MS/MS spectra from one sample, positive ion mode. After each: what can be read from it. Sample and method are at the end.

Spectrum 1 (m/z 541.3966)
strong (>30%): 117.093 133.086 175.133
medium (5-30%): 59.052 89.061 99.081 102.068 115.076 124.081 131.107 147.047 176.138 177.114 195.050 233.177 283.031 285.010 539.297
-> Ion formula C27H57O10+; adduct and structure open. Much of the strong signal is not assigned to this ion. tR 5.8 min.

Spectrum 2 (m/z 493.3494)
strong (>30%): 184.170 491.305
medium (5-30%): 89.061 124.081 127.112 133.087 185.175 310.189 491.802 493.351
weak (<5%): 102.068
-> Low-mass fragments fit 127.112 C8H15O+. tR 5.9 min.

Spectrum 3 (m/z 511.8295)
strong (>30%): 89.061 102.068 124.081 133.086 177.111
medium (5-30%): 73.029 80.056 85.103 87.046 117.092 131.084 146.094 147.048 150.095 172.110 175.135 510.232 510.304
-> Low-mass fragments fit 73.029 C3H5O2+. tR 5.9 min.

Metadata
Source given for the study: food metagenome
Mass spectrometer: maXis
Preparation in this study: Standard ethanol extraction of liquid foods; C18 reversed-phase UHPLC on a Bruker maXis Impact, positive polarity data-dependent MS/MS.
Method: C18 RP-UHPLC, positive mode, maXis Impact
Extract: ethanol
Project: GFOP - Food - Plate8 normalLQ
